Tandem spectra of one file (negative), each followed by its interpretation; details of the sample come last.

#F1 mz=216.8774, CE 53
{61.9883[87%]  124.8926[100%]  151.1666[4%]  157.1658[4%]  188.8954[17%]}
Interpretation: Likely inorganic or metal-containing ion. Eluted at 1413 s.

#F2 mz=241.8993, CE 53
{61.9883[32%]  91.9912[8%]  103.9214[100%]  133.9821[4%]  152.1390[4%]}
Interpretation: Likely inorganic or metal-containing ion. A better scan would help confirm this. Eluted at 1413 s.

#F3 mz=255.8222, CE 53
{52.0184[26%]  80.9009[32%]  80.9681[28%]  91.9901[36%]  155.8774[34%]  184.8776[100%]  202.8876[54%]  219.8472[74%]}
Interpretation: Likely inorganic or metal-containing ion. Eluted at 1413 s.

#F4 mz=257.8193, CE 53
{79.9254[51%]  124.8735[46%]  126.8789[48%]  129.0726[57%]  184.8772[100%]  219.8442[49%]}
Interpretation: Likely inorganic or metal-containing ion. Eluted at 1416 s.

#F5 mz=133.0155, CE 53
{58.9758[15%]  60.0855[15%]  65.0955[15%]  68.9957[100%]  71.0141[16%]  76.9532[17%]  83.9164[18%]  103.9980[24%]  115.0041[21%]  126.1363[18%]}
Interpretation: By mass alone: 115.0041 C4H3O4-, 71.0141 C3H3O2-. The spectrum may be mixed. Eluted at 1417 s.

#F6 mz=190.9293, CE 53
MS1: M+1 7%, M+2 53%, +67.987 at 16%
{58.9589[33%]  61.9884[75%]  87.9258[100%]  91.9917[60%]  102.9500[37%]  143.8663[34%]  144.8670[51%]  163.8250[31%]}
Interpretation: Likely inorganic or metal-containing ion. A better scan would help confirm this. Eluted at 1420 s.

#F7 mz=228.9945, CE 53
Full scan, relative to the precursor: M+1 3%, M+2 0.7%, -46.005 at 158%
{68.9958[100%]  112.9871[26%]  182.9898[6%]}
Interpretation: Ion formula probably C4H3F6O4-. Eluted at 1422 s.

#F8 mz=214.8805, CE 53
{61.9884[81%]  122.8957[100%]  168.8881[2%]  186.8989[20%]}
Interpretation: Likely inorganic or metal-containing ion. Eluted at 1422 s.

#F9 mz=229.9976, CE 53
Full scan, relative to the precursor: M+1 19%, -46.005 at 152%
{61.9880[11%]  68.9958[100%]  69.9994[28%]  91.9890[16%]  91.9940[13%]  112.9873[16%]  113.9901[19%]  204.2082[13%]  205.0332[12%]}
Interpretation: Ion formula probably C4H3F6O4-. The selected precursor is its M+1 isotope peak. Eluted at 1423 s.

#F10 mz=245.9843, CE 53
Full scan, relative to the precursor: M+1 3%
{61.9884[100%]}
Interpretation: Tentative formulas, best first: C4H9NO7PS- (score 0.61, explains 57%). Eluted at 1429 s.

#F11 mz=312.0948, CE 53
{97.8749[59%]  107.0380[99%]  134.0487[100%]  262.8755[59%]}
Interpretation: Ion formula probably C11H14N5O6-. Eluted at 1433 s.
Candidates for C10H13N5O4 [M+HCOO]-, with the chance of each: 30% Adenosine, Nc1ncnc2c1ncn2C1OC(CO)C(O)C1O; 70% not listed

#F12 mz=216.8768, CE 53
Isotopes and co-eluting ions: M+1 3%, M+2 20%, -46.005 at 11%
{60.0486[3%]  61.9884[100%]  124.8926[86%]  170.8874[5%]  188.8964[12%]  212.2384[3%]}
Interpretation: Likely inorganic or metal-containing ion. Eluted at 1439 s.

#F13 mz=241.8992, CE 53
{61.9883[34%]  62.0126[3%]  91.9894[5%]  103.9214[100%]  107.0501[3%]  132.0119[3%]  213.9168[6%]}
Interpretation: Likely inorganic or metal-containing ion. Eluted at 1439 s.

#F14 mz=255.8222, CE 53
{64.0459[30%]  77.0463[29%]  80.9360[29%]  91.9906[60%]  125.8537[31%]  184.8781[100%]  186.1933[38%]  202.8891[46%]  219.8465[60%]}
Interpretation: Likely inorganic or metal-containing ion. Eluted at 1439 s.

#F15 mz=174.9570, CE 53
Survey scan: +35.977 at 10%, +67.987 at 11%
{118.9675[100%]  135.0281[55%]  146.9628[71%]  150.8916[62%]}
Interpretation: Likely inorganic or metal-containing ion. Eluted at 1439 s.

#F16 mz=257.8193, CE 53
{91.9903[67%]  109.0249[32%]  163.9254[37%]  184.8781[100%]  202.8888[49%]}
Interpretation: Likely inorganic or metal-containing ion. Eluted at 1442 s.

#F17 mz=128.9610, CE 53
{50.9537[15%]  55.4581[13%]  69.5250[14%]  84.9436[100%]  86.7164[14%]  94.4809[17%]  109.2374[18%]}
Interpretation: Likely inorganic or metal-containing ion. A better scan would help confirm this. The spectrum may be mixed. Eluted at 1442 s.

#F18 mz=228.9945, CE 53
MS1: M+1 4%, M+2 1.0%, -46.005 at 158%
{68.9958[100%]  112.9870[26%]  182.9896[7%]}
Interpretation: Fragment formulas: 182.9896 C3HF6O2-, 68.9958 CF3-. Ion formula probably C4H3F6O4-. Eluted at 1445 s.

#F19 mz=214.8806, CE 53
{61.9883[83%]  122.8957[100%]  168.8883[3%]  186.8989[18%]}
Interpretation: Likely inorganic or metal-containing ion. Eluted at 1445 s.

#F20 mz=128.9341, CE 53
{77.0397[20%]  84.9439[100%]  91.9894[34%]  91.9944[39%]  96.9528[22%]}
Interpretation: Mass differences fit CO2 to 84.9439. The spectrum may be mixed. Eluted at 1445 s.

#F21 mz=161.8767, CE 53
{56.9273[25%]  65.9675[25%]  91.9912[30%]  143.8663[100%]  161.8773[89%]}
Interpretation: Likely inorganic or metal-containing ion. Eluted at 1445 s.

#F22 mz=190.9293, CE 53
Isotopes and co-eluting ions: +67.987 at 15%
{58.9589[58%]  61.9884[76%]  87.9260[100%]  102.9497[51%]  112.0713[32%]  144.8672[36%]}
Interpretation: Likely inorganic or metal-containing ion. Eluted at 1446 s.

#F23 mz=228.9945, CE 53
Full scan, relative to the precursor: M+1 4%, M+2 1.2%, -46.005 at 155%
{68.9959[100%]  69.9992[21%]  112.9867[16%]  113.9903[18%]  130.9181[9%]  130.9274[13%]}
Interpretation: Ion formula probably C4H3F6O4-. A better scan would help confirm this. Eluted at 1448 s.

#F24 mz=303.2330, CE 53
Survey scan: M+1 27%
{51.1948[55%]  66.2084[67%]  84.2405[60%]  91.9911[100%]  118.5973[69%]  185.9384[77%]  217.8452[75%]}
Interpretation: Ion formula probably C20H31O2-. Much of the strong signal is not assigned to this ion. Eluted at 1455 s.

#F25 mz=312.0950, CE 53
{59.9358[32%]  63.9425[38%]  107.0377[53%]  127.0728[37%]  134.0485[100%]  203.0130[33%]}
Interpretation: Ion formula probably C11H14N5O6-. Eluted at 1458 s.
Candidates for C10H13N5O4 [M+HCOO]-, with the chance of each: 30% Adenosine, Nc1ncnc2c1ncn2C1OC(CO)C(O)C1O; 70% not listed

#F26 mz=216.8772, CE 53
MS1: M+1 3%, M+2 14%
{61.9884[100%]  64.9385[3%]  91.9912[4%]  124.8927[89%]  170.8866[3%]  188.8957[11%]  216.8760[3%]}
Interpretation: Likely inorganic or metal-containing ion. Eluted at 1461 s.

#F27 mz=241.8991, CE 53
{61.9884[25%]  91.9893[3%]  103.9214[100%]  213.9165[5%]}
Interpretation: Likely inorganic or metal-containing ion. Eluted at 1465 s.

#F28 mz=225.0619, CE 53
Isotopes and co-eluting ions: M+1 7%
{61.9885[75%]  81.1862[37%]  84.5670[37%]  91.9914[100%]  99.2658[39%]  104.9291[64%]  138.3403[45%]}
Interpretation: Ion formula probably C7H13O8-. Another ion of the same compound would help confirm this. Much of the strong signal is not assigned to this ion. Eluted at 1465 s.

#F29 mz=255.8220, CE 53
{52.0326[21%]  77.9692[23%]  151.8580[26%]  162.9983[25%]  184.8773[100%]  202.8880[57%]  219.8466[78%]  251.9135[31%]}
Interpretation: Likely inorganic or metal-containing ion. Eluted at 1465 s.

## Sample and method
Instrument: Thermo Q Exactive Orbitrap
Preparation in this study: Duodenal content extracted with acetone/acetonitrile/methanol with amino acid internal standards; HILIC (ZIC-HILIC) LC-MS/MS on Q Exactive Orbitrap, polarity switching, data-dependent MS2; QC-based normalization.
Run type: pooled QC
Sample: treatment group: Quality Control; material: Duodenum; chromatography: HILIC; Merck SeQuant ZIC-HILIC (150 x 2.1 mm, 5 µm); sample source: Quality Control
Data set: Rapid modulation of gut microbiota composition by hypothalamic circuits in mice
